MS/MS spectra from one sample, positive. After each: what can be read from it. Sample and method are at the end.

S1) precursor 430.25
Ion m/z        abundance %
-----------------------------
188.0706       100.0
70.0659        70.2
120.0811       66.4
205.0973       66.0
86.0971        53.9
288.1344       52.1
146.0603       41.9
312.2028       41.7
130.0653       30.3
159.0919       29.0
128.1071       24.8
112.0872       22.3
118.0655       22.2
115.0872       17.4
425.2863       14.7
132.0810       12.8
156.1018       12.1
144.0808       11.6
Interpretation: Unknown. Retention time: 3.4 min.

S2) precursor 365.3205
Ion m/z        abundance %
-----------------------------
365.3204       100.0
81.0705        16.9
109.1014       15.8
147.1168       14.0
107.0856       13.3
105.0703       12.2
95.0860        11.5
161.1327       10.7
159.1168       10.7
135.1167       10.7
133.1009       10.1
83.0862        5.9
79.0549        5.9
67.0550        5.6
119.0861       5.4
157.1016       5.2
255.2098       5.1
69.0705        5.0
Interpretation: Unknown. Retention time: 5.3 min.

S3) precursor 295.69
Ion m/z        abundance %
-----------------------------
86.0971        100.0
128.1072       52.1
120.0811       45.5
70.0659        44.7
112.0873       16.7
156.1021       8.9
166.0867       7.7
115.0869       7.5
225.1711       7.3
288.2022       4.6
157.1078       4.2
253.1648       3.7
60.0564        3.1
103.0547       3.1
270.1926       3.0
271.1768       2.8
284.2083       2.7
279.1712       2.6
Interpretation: Unassigned. Retention time: 3.1 min.

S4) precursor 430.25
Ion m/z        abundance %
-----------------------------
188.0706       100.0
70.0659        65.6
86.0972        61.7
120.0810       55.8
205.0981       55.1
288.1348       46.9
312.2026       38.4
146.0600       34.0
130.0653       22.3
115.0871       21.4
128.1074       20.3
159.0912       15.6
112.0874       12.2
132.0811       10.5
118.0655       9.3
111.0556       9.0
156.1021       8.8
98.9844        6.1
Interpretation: Unassigned. Retention time: 4.0 min.

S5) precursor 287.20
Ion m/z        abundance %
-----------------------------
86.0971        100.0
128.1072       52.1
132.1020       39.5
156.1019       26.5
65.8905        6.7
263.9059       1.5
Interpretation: No annotation. Retention time: 2.9 min.

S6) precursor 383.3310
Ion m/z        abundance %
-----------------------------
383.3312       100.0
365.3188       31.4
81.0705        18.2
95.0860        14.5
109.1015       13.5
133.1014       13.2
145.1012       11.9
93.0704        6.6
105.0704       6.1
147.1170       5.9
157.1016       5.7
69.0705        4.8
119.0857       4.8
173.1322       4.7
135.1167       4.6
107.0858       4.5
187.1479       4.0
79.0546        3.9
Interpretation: No annotation. Retention time: 5.3 min.

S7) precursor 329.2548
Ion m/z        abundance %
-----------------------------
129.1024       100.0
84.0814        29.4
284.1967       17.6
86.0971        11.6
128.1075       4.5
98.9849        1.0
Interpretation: Unassigned. Retention time: 2.3 min.

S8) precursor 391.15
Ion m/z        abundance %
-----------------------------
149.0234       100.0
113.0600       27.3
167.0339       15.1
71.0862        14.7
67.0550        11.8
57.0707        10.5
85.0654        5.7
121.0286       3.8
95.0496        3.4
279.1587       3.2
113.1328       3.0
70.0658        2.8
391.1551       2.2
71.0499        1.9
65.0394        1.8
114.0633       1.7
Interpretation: No confident match or formula. Retention time: 1.8 min.

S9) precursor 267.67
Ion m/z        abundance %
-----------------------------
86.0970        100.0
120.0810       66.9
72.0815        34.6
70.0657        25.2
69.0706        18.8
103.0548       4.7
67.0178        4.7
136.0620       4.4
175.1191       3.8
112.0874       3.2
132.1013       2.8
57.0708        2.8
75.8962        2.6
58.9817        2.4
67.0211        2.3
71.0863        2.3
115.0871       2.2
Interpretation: No annotation. Retention time: 2.2 min.

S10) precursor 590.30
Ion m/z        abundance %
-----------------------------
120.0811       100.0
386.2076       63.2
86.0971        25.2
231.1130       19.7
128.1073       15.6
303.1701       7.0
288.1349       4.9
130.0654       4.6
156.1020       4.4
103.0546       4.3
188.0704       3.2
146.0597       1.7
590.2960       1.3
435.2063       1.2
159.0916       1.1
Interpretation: Unknown. Retention time: 3.6 min.

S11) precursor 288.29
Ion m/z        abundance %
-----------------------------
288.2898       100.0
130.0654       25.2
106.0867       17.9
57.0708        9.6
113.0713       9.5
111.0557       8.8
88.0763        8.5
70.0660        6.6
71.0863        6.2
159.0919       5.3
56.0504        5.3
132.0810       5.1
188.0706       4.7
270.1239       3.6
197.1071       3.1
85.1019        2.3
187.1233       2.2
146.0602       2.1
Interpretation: Not annotated. Retention time: 3.7 min.

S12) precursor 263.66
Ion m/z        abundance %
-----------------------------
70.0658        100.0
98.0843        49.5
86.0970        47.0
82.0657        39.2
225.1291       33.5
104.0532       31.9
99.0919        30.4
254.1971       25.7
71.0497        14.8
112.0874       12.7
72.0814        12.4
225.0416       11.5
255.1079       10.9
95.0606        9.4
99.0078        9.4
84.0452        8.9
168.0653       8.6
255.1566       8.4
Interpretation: No annotation. Retention time: 1.6 min.

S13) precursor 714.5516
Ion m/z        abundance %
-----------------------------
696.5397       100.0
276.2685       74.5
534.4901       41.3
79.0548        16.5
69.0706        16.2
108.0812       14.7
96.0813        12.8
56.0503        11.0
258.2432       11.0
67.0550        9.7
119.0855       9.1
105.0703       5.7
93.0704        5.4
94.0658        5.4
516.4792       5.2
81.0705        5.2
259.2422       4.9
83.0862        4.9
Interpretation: Unknown. Retention time: 6.8 min.

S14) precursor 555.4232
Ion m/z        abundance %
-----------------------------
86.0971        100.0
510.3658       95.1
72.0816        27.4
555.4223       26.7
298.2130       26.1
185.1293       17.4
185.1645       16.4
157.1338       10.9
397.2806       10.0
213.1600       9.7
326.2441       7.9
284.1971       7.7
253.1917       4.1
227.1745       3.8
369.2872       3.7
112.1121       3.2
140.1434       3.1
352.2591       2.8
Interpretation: No annotation. Retention time: 4.0 min.

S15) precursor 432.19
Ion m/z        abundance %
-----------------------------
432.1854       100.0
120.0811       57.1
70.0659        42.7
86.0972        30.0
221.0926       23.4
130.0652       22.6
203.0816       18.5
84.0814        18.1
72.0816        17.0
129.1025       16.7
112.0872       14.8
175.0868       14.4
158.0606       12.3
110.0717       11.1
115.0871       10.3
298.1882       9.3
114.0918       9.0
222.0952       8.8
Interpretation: No confident match or formula. Retention time: 3.1 min.

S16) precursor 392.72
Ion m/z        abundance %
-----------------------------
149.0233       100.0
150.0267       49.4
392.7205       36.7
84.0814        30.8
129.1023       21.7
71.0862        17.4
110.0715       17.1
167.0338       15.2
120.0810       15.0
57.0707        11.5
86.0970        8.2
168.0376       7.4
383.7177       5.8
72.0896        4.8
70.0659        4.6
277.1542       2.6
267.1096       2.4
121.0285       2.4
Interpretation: No annotation. Retention time: 2.5 min.

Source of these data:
Source: Mortierella alpina
MS platform: Q Exactive Plus
Preparation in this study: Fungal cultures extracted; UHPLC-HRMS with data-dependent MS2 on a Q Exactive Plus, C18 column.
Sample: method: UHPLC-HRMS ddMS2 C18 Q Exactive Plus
Study: environmental fungi dataset 01
Tags: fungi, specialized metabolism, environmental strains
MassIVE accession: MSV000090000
